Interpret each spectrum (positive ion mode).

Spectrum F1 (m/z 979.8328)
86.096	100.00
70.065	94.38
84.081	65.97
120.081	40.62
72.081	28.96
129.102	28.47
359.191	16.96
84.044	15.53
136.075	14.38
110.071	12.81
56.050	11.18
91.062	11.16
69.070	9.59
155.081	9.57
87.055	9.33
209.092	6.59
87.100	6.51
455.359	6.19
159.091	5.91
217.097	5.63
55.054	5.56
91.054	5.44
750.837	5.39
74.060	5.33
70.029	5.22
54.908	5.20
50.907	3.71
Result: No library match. No formula scored well. Small ions: 159.091 C10H11N2+, 155.081 C7H11N2O2+, 136.075 C8H10NO+, 129.102 C6H13N2O+, 120.081 C8H10N+, 110.071 C5H8N3+, 91.054 C7H7+, 87.055 C3H7N2O+, 86.096 C5H12N+, 84.081 C5H10N+, 84.044 C4H6NO+, 74.060 C3H8NO+, 72.081 C4H10N+, 70.065 C4H8N+, 70.029 C3H4NO+, 69.070 C5H9+, 56.050 C3H6N+, 55.054 C4H7+. Eluted at 5.2 min.

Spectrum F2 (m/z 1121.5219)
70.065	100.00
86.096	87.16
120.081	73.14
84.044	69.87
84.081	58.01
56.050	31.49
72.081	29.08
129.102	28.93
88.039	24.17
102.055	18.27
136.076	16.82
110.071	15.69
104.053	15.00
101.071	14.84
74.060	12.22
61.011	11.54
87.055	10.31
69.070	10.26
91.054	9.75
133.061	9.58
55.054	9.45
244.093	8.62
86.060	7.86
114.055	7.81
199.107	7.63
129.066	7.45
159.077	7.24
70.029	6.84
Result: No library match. No formula scored well. Small ions: 159.077 C6H11N2O3+, 136.076 C8H10NO+, 129.102 C6H13N2O+, 129.066 C5H9N2O2+, 120.081 C8H10N+, 114.055 C5H8NO2+, 110.071 C5H8N3+, 102.055 C4H8NO2+, 101.071 C4H9N2O+, 91.054 C7H7+, 88.039 C3H6NO2+, 87.055 C3H7N2O+, 86.096 C5H12N+, 86.060 C4H8NO+, 84.081 C5H10N+, 84.044 C4H6NO+, 74.060 C3H8NO+, 72.081 C4H10N+, 70.065 C4H8N+, 70.029 C3H4NO+, 69.070 C5H9+, 56.050 C3H6N+, 55.054 C4H7+. Eluted at 5.2 min.

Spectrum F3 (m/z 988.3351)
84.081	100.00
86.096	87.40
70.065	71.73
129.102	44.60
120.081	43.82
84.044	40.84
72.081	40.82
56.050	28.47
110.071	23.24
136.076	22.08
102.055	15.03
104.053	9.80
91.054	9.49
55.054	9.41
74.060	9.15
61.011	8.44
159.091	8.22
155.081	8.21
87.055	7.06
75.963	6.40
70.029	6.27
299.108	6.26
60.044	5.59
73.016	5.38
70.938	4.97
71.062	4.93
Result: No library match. No formula scored well. Small ions: 159.091 C10H11N2+, 155.081 C7H11N2O2+, 136.076 C8H10NO+, 129.102 C6H13N2O+, 120.081 C8H10N+, 110.071 C5H8N3+, 102.055 C4H8NO2+, 91.054 C7H7+, 87.055 C3H7N2O+, 86.096 C5H12N+, 84.081 C5H10N+, 84.044 C4H6NO+, 74.060 C3H8NO+, 72.081 C4H10N+, 70.065 C4H8N+, 70.029 C3H4NO+, 60.044 C2H6NO+, 56.050 C3H6N+, 55.054 C4H7+. Eluted at 5.3 min.

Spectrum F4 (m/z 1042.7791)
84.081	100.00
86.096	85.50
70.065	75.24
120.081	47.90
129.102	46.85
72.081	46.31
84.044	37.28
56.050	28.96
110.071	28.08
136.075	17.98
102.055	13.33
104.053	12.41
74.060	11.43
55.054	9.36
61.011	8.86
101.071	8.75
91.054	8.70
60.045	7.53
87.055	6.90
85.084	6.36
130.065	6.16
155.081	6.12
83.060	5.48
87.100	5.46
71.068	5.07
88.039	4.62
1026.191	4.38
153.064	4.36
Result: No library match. No formula scored well. Small ions: 155.081 C7H11N2O2+, 136.075 C8H10NO+, 130.065 C9H8N+, 129.102 C6H13N2O+, 120.081 C8H10N+, 110.071 C5H8N3+, 102.055 C4H8NO2+, 101.071 C4H9N2O+, 91.054 C7H7+, 87.055 C3H7N2O+, 86.096 C5H12N+, 84.081 C5H10N+, 84.044 C4H6NO+, 83.060 C4H7N2+, 74.060 C3H8NO+, 72.081 C4H10N+, 70.065 C4H8N+, 60.045 C2H6NO+, 56.050 C3H6N+, 55.054 C4H7+. Eluted at 5.3 min.

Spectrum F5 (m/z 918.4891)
86.096	100.00 [C5H12N+]
70.065	93.70 [C4H8N+]
84.081	93.07 [C5H10N+]
120.081	56.05 [C8H10N+]
84.044	47.07 [C4H6NO+]
129.102	42.65 [C6H13N2O+]
72.081	38.75 [C4H10N+]
56.050	29.93 [C3H6N+]
110.071	28.76 [C5H8N3+]
136.075	17.72 [C8H10NO+]
55.054	16.61 [C4H7+]
104.053	16.25
102.055	16.20 [C4H8NO2+]
61.011	14.83
74.060	13.93 [C3H8NO+]
69.070	8.48 [C5H9+]
85.084	8.45
159.092	6.73 [C10H11N2+]
489.870	6.41
741.038	6.40
532.057	6.38
512.552	6.23
131.015	6.22
103.054	6.14 [C8H7+]
60.045	6.12 [C2H6NO+]
344.264	6.05
129.066	6.01 [C5H9N2O2+]
87.055	5.95 [C3H7N2O+]
Result: Tentatively Thymoctonan, CC(C)CC(N)C(=O)NC(CCC(=O)O)C(=O)NC(CC(=O)O)C(=O)NCC(=O)N1CCCC1C(=O)NC(CCCCN)C(=O)NC(Cc1ccccc1)C(=O)NC(CC(C)C)C(=O)O or a related isomer (C43H67N9O13, [M+H]+). Estimated probability 0.53. Eluted at 5.4 min.

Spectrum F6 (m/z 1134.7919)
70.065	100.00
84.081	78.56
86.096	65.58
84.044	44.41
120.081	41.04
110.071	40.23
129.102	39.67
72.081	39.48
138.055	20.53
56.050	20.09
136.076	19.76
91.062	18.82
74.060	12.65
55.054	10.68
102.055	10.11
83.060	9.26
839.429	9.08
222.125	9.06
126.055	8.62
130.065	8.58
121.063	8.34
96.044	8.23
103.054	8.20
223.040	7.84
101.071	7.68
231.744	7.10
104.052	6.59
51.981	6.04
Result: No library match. No formula scored well. Small ions: 138.055 C7H8NO2+, 136.076 C8H10NO+, 130.065 C9H8N+, 129.102 C6H13N2O+, 126.055 C6H8NO2+, 120.081 C8H10N+, 110.071 C5H8N3+, 103.054 C8H7+, 102.055 C4H8NO2+, 101.071 C4H9N2O+, 96.044 C5H6NO+, 86.096 C5H12N+, 84.081 C5H10N+, 84.044 C4H6NO+, 83.060 C4H7N2+, 74.060 C3H8NO+, 72.081 C4H10N+, 70.065 C4H8N+, 56.050 C3H6N+, 55.054 C4H7+. Eluted at 5.4 min.

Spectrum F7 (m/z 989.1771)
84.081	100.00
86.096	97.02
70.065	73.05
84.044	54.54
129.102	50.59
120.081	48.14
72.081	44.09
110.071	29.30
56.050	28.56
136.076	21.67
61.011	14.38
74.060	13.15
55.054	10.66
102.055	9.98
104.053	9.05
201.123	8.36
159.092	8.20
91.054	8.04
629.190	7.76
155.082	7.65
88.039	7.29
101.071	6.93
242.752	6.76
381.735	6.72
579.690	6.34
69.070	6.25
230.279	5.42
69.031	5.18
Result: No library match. No formula scored well. Small ions: 159.092 C10H11N2+, 155.082 C7H11N2O2+, 136.076 C8H10NO+, 129.102 C6H13N2O+, 120.081 C8H10N+, 110.071 C5H8N3+, 102.055 C4H8NO2+, 101.071 C4H9N2O+, 91.054 C7H7+, 88.039 C3H6NO2+, 86.096 C5H12N+, 84.081 C5H10N+, 84.044 C4H6NO+, 74.060 C3H8NO+, 72.081 C4H10N+, 70.065 C4H8N+, 69.070 C5H9+, 56.050 C3H6N+, 55.054 C4H7+. Eluted at 5.4 min.

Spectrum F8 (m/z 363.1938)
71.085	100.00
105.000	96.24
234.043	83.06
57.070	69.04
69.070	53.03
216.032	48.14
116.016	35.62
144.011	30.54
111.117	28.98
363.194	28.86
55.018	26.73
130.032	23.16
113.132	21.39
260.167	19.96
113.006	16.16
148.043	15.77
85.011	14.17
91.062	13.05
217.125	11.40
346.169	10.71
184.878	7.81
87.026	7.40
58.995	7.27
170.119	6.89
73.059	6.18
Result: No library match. Ranked ion formulas (unconfirmed): C16H31N2O5S+ (score 0.84, explains 88%). The first would be C16H30N2O5S as [M+H]+. Under C16H31N2O5S+: assigned ions: 346.169 C16H28NO5S+, 260.167 C13H26NO2S+, 234.043 C8H12NO5S+, 217.125 C11H21O2S+, 148.043 C5H10NO2S+, 144.011 C5H6NO2S+, 130.032 C5H8NOS+, 116.016 C4H6NOS+, 113.132 C8H17+, 113.006 C5H5OS+, 111.117 C8H15+, 105.000 C3H5O2S+, 87.026 C4H7S+, 85.011 C4H5S+, 71.085 C5H11+, 69.070 C5H9+, 58.995 C2H3S+, 57.070 C4H9+, 55.018 C3H3O+. Eluted at 5.4 min.

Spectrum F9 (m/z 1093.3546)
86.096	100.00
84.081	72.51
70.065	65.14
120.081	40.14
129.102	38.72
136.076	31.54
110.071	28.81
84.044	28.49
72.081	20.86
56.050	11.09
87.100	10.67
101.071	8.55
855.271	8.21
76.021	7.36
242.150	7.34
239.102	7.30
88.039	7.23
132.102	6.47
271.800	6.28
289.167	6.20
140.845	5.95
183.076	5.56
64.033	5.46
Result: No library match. No formula scored well. Small ions: 136.076 C8H10NO+, 132.102 C6H14NO2+, 129.102 C6H13N2O+, 120.081 C8H10N+, 110.071 C5H8N3+, 101.071 C4H9N2O+, 88.039 C3H6NO2+, 86.096 C5H12N+, 84.081 C5H10N+, 84.044 C4H6NO+, 72.081 C4H10N+, 70.065 C4H8N+, 56.050 C3H6N+. Eluted at 5.6 min.

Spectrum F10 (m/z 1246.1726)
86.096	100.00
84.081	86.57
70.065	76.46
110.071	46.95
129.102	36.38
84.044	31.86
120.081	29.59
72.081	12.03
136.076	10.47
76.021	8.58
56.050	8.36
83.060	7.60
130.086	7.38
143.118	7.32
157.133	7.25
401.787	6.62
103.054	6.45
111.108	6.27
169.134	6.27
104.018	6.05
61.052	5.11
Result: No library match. No formula scored well. Small ions: 157.133 C8H17N2O+, 143.118 C7H15N2O+, 136.076 C8H10NO+, 130.086 C6H12NO2+, 129.102 C6H13N2O+, 120.081 C8H10N+, 110.071 C5H8N3+, 103.054 C8H7+, 86.096 C5H12N+, 84.081 C5H10N+, 84.044 C4H6NO+, 83.060 C4H7N2+, 72.081 C4H10N+, 70.065 C4H8N+, 56.050 C3H6N+. Eluted at 5.8 min.

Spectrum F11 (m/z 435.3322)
435.333	100.00 [C24H43N4O3+ precursor]
70.065	68.65 [C4H8N+]
158.092	20.18 [C6H12N3O2+]
116.070	20.01 [C5H10NO2+]
112.087	12.05 [C5H10N3+]
175.119	10.44 [C6H15N4O2+]
67.054	9.72 [C5H7+]
60.056	9.31
79.054	8.22 [C6H7+]
93.070	7.42 [C7H9+]
81.070	6.48 [C6H9+]
418.300	5.20
115.087	5.02 [C5H11N2O+]
107.085	4.39 [C8H11+]
95.085	4.10 [C7H11+]
409.487	4.10
91.054	3.41 [C7H7+]
Result: C24H43N4O3+; most likely C24H42N4O3 as [M+H]+. No structure assigned. Class: Carboxylic acids and derivatives. This scan alone may not settle the call. Estimated probability 0.89. Eluted at 6.5 min.

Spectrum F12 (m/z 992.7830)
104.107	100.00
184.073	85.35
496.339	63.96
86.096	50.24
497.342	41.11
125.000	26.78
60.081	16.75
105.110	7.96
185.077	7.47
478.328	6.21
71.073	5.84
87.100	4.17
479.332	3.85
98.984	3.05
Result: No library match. No formula scored well. Small ions: 104.107 C5H14NO+, 86.096 C5H12N+, 60.081 C3H10N+. Eluted at 7.6 min.

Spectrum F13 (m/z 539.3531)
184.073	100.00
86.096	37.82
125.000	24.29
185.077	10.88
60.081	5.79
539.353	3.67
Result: Tentatively the lipid PC 18:0 (C26H52NO8P, [M+H]+). What was isolated is the M+1 isotope of that ion. Estimated probability 0.69. Eluted at 8.0 min.

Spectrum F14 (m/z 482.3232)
342.308	100.00
343.311	44.92
62.060	41.80 [C2H8NO+]
57.070	40.99 [C4H9+]
71.085	27.73 [C5H11+]
341.305	21.26 [C21H41O3+ (loss of C2H8NO4P)]
311.313	13.27
72.089	12.08
85.101	11.52 [C6H13+]
98.984	11.35 [H4O4P+]
81.070	10.10 [C6H9+]
95.085	9.85 [C7H11+]
58.073	9.28
57.034	7.65 [C3H5O+]
69.070	6.94 [C5H9+]
155.011	6.56 [C3H8O5P+]
55.054	6.13 [C4H7+]
109.101	5.87 [C8H13+]
310.309	5.80
423.274	5.73
91.062	5.72
97.101	5.61 [C7H13+]
422.273	5.34
67.054	5.24 [C5H7+]
96.089	5.08
86.104	5.05
83.085	4.95 [C6H11+]
63.064	4.57
Result: Composition C23H49NO7P+; not identified further. Class: Glycerophospholipids. Estimated probability 0.98. Eluted at 8.2 min.

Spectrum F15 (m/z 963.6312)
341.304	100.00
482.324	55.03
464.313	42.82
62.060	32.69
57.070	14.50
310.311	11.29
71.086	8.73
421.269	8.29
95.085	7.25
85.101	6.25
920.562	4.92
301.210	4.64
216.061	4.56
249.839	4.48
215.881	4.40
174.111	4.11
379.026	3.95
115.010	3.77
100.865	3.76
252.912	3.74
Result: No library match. No formula scored well. Small ions: 95.085 C7H11+, 85.101 C6H13+, 71.086 C5H11+, 62.060 C2H8NO+, 57.070 C4H9+. Eluted at 8.2 min.

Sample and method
Source: Mus musculus
Acquired on: Q Exactive
Sample: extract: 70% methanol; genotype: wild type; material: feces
Dataset: BAAT knockout mouse metabolome
Tags: Mouse, bile acid, BAAT
